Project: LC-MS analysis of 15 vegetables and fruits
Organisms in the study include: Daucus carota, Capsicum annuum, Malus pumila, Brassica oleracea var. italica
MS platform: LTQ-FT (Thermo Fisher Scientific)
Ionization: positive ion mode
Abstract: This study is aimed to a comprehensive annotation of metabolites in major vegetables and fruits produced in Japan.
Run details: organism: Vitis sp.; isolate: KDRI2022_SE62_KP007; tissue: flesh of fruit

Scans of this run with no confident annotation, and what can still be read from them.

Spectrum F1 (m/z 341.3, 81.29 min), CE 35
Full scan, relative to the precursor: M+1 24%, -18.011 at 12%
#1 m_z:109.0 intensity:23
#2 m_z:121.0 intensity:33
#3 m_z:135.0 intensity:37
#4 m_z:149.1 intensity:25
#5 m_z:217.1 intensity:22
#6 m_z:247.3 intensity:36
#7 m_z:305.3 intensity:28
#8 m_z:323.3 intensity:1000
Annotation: Best ion formula, uncertain: C23H33O2+. The call may need more than this one scan.

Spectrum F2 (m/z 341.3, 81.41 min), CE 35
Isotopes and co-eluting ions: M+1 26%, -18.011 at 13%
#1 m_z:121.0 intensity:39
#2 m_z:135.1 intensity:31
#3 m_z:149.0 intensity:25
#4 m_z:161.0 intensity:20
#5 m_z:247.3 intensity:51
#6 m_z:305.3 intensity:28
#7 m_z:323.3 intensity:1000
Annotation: Best ion formula, uncertain: C23H33O2+. The call may need more than this one scan.

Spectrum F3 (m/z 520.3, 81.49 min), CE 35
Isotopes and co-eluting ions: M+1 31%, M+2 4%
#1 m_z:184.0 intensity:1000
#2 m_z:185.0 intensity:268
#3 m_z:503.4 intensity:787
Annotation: Best ion formula, uncertain: C26H51NO7P+. The call may need more than this one scan.

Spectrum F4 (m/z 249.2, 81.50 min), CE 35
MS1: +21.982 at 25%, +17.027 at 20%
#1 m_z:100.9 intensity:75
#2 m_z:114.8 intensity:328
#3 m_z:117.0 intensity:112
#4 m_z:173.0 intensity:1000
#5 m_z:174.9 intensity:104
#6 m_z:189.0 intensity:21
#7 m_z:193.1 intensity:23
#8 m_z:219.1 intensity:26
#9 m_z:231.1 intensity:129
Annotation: Best ion formula, uncertain: C13H29O4+. The call may need more than this one scan.

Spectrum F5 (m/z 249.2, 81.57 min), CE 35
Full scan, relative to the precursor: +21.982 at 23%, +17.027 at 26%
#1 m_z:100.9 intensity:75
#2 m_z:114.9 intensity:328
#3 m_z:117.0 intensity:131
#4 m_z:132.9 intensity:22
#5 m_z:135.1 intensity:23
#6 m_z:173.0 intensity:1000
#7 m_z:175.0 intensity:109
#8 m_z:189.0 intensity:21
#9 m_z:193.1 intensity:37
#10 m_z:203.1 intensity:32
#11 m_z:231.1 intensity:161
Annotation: Best ion formula, uncertain: C13H29O4+. The call may need more than this one scan.

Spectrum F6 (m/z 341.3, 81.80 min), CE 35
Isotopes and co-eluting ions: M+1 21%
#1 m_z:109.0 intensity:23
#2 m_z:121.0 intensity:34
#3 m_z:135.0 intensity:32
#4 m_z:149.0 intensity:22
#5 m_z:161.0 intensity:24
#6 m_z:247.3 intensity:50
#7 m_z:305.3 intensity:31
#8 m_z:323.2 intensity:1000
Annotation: Best ion formula, uncertain: C23H33O2+. The call may need more than this one scan. Estimated probability 0.81.

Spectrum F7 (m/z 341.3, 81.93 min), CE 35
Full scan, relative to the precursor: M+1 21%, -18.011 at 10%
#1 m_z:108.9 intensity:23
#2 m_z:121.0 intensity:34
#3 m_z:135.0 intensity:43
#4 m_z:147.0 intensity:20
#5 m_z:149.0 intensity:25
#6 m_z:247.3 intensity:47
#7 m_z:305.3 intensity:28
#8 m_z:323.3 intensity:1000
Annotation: Best ion formula, uncertain: C23H33O2+. The call may need more than this one scan.

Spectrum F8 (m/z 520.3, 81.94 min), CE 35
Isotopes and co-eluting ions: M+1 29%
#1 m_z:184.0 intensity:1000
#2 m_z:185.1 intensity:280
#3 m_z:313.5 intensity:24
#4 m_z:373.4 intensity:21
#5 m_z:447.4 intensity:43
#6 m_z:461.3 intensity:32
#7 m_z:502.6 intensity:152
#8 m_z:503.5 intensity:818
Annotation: Best ion formula, uncertain: C26H51NO7P+. The call may need more than this one scan. Estimated probability 0.79.

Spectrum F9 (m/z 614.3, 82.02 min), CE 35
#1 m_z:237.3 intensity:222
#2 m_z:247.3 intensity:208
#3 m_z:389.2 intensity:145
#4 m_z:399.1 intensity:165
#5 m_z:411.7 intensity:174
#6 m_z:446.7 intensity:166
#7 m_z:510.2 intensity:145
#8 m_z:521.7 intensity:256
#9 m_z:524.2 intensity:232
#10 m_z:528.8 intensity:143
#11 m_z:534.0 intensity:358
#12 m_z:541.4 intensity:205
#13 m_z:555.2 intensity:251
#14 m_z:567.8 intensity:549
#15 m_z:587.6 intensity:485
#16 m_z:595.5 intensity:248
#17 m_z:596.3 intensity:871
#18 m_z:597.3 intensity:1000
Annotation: Best ion formula, uncertain: C37H44NO7+. The call may need more than this one scan. The spectrum may be mixed.

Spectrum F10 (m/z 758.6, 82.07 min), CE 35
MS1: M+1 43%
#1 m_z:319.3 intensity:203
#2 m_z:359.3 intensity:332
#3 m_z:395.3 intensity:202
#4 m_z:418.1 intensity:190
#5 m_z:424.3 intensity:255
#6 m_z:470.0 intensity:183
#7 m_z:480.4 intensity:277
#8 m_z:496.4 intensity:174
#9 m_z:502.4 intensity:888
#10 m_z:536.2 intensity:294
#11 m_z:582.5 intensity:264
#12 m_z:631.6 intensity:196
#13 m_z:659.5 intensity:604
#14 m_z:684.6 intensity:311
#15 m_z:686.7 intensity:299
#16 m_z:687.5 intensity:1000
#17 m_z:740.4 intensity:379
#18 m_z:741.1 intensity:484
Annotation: Best ion formula, uncertain: C42H81NO8P+. The call may need more than this one scan.

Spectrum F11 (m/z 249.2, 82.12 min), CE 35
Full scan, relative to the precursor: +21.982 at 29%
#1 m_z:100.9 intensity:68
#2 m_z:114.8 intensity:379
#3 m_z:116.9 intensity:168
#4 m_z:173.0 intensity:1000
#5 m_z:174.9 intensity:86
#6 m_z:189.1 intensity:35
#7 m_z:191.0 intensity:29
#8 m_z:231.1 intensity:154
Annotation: Best ion formula, uncertain: C13H29O4+. The call may need more than this one scan.

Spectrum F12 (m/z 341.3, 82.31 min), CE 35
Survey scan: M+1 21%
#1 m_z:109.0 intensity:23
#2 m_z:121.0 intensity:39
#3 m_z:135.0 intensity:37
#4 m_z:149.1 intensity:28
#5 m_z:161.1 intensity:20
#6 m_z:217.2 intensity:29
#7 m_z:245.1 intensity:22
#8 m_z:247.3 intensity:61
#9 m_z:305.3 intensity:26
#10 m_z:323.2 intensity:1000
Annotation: Best ion formula, uncertain: C23H33O2+. The call may need more than this one scan.

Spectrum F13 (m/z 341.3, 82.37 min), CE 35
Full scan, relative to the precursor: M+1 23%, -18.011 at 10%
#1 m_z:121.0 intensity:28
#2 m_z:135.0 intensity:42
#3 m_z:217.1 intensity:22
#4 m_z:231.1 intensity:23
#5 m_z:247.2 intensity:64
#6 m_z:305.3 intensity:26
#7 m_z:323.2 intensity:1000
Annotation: Best ion formula, uncertain: C23H33O2+. The call may need more than this one scan. Estimated probability 0.77.

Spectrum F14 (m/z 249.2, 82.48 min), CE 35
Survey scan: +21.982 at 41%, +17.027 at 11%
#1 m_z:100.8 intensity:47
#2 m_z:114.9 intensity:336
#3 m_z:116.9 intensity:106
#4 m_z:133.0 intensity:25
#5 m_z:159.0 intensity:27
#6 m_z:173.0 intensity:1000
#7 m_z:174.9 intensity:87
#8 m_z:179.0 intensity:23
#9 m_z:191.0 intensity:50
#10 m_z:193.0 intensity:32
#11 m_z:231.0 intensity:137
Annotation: Best ion formula, uncertain: C13H29O4+. The call may need more than this one scan.

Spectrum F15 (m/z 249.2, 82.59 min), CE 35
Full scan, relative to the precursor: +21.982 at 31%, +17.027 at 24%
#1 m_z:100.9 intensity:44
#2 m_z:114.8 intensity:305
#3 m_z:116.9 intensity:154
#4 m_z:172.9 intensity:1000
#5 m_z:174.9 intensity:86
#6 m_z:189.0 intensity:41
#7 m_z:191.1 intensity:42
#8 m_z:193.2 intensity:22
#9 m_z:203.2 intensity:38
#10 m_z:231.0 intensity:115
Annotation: Best ion formula, uncertain: C13H29O4+. The call may need more than this one scan.

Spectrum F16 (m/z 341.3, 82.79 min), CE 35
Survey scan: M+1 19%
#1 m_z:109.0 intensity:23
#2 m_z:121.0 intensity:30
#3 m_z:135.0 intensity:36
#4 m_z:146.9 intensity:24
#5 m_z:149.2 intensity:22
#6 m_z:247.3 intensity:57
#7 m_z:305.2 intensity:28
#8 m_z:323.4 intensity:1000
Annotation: Best ion formula, uncertain: C23H33O2+. The call may need more than this one scan.

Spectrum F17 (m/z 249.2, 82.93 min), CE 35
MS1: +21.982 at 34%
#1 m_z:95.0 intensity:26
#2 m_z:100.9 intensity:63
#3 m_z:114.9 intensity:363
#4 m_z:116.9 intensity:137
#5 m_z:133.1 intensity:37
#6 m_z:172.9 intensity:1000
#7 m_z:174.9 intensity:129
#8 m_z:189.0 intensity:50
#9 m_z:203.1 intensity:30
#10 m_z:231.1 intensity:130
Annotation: Best ion formula, uncertain: C13H29O4+. The call may need more than this one scan.

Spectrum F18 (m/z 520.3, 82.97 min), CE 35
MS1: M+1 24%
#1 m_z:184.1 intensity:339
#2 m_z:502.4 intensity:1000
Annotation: Best ion formula, uncertain: C26H51NO7P+. The call may need more than this one scan.

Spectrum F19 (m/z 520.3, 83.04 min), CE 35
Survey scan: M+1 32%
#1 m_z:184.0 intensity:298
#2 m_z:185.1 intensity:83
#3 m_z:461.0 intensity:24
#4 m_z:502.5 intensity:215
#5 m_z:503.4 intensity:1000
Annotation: Best ion formula, uncertain: C26H51NO7P+. The call may need more than this one scan.

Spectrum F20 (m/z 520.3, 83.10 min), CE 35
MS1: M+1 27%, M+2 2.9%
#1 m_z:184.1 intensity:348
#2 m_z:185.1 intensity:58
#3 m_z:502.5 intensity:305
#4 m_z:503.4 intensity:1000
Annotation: Best ion formula, uncertain: C26H51NO7P+. The call may need more than this one scan.

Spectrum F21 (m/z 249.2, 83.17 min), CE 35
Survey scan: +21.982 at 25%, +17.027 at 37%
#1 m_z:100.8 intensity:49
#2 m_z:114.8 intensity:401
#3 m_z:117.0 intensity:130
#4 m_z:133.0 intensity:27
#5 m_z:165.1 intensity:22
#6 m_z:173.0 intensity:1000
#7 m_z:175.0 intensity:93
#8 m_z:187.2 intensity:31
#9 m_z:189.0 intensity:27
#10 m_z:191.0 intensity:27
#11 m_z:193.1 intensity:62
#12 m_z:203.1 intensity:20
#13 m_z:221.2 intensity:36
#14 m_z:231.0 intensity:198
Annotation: Best ion formula, uncertain: C13H29O4+. The call may need more than this one scan.

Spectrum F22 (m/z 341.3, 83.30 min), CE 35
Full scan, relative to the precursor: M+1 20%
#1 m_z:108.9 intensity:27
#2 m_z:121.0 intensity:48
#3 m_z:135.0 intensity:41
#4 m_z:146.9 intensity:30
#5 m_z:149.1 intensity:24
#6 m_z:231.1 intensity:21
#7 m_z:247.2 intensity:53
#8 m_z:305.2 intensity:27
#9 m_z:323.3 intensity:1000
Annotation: Best ion formula, uncertain: C23H33O2+. The call may need more than this one scan.

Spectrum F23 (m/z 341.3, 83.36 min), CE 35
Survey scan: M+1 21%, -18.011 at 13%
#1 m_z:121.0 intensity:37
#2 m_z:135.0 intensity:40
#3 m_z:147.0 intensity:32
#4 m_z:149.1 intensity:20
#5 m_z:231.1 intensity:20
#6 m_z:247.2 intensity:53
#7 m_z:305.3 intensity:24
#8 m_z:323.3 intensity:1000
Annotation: Best ion formula, uncertain: C23H33O2+. The call may need more than this one scan.

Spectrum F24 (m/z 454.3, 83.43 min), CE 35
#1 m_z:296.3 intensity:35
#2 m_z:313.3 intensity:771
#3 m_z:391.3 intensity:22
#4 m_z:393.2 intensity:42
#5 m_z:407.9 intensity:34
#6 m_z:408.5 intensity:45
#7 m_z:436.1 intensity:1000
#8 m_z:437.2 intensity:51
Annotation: Best ion formula, uncertain: C21H45NO7P+. The call may need more than this one scan.

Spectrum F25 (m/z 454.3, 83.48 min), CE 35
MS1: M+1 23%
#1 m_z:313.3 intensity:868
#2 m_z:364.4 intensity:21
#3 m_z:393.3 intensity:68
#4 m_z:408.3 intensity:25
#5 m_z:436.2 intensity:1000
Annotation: Best ion formula, uncertain: C21H45NO7P+. The call may need more than this one scan.
